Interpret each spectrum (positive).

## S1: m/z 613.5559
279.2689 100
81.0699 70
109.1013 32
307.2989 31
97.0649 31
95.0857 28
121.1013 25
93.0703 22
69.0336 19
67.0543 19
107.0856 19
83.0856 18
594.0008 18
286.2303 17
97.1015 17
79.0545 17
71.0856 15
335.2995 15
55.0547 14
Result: Tentative composition C41H73O3+.

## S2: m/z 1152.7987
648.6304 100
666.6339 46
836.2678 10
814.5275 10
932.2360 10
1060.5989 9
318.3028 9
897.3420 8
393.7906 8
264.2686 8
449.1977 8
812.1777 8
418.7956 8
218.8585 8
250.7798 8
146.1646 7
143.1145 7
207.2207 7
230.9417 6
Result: Assigned ions: 648.6304 C42H82NO3+, 449.1977 C27H29O6+, 264.2686 C18H34N+. C60H114NO19+; most likely C60H113NO19 as [M+H]+. No structure assigned. Estimated probability 0.71.
Chance of each structure for C60H113NO19 [M+H]+: Gb3Cer t18:0/24:1, CCCCCCCCC=CCCCCCCCCCCCCCC(=O)NC(COC1OC(CO)C(OC2OC(CO)C(OC3OC(CO)C(O)C(O)C3O)C(O)C2O)C(O)C1O)C(O)C(O)CCCCCCCCCCCCCC, p=13%; iGb3Cer t18:0/24:1, CCCCCCCCC=CCCCCCCCCCCCCCC(=O)NC(COC1OC(CO)C(OC2OC(CO)C(O)C(OC3OC(CO)C(O)C(O)C3O)C2O)C(O)C1O)C(O)C(O)CCCCCCCCCCCCCC, p=11%; not listed, p=76%

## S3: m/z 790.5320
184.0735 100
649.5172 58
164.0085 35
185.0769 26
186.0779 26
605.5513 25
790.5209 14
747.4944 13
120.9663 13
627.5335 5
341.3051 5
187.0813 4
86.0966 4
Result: Main product ions: 747.4944 C41H73NaO8P+, 164.0085 C2H8NNaO4P+. Tentative composition C43H78NNaO8P+. Estimated probability 0.30.

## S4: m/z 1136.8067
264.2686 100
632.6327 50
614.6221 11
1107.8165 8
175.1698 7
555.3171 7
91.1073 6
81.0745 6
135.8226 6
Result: Main product ions: 632.6327 C42H82NO2+, 264.2686 C18H34N+, 175.1698 C10H23O2+. C60H114NO18+; most likely C60H113NO18 as [M+H]+. No structure assigned. Likely class: Sphingolipids. Estimated probability 0.95.
Chance of each structure for C60H113NO18 [M+H]+: CCCCCCCCCCCCCC=CC(O)C(COC1OC(CO)C(OC2OC(CO)C(OC3OC(CO)C(O)C(O)C3O)C(O)C2O)C(O)C1O)NC(=O)CCCCCCCCCCCCCCCCCCCCCCC, p=22%; CCCCCCCCCCCCCC=CC(O)C(COC1OC(CO)C(O)C(OC2OC(CO)C(O)C(O)C2O)C1OC1OC(CO)C(O)C(O)C1O)NC(=O)CCCCCCCCCCCCCCCCCCCCCCC, p=11%; CCCCCCCCCCCCCC=CC(O)C(COC1OC(COC2OC(CO)C(OC3OC(CO)C(O)C(O)C3O)C(O)C2O)C(O)C(O)C1O)NC(=O)CCCCCCCCCCCCCCCCCCCCCCC, p=9%; iGb3Cer d18:1/24:0, CCCCCCCCCCCCCC=CC(O)C(COC1OC(CO)C(OC2OC(CO)C(O)C(OC3OC(CO)C(O)C(O)C3O)C2O)C(O)C1O)NC(=O)CCCCCCCCCCCCCCCCCCCCCCC, p=8%; not listed, p=50%

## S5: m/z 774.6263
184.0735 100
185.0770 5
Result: Tentatively the lipid PC O-36:2 (C44H86NO7P, [M+H]+). The selected precursor is its M+2 isotope peak. Estimated probability 0.54.

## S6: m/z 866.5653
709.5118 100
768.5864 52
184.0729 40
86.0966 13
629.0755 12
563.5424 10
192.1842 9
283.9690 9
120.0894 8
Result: Mass differences fit H3PO4 to 768.5864. By mass alone: 86.0966 C5H12N+.

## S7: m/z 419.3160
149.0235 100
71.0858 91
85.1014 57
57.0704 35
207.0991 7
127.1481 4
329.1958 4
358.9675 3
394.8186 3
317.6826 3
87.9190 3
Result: Tentative formulas, best first: C26H43O4+ (score 0.89, explains 75%). If C26H43O4+: peaks explained: 149.0235 C8H5O3+, 127.1481 C9H19+, 85.1014 C6H13+, 71.0858 C5H11+, 57.0704 C4H9+. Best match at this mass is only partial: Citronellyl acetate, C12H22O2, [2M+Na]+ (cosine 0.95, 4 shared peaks).

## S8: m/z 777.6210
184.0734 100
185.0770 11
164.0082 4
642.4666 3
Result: [M+H]+ of PC 35:0, C43H86NO8P. The selected precursor is its M+1 isotope peak. Estimated probability 0.91.

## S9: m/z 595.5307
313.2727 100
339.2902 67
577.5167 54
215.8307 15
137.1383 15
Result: Main product ions: 339.2902 C21H39O3+, 313.2727 C19H37O3+. Tentative composition C37H71O5+.

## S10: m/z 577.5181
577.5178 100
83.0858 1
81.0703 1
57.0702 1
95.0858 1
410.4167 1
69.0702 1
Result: Tentative composition C35H70NaO4+.

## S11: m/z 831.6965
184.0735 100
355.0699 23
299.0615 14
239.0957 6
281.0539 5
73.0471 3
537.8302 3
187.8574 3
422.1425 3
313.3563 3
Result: Reads as siloxane background ion. Estimated probability 0.95.

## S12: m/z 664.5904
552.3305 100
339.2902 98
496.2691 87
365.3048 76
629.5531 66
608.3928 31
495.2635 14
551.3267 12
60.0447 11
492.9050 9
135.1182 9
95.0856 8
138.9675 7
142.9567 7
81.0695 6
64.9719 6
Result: Mass differences fit H2O + NH3 to 629.5531. The ion is C41H78NO5+. Likely class: Glycerolipids. Estimated probability 0.99.

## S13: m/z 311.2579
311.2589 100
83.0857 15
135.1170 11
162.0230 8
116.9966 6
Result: Tentative composition C19H35O3+. Estimated probability 0.80.

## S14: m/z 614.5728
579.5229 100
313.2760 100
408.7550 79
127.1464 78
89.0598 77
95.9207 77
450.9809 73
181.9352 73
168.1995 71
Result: Tentative composition C37H76NO5+. Much of the strong signal is not assigned to this ion.

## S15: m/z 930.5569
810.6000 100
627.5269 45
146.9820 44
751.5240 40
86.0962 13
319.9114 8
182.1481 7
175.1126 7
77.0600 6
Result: By mass alone: 86.0962 C5H12N+, 77.0600 C3H9O2+.

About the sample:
Source: Homo sapiens
Acquired on: Thermo Q Exactive Orbitrap
Material: LNCaP AI cells
Strain: LNCaP AI
Extract: butanol-methanol (1:1)
Method: positive polarity, reversed-phase C18
Sample: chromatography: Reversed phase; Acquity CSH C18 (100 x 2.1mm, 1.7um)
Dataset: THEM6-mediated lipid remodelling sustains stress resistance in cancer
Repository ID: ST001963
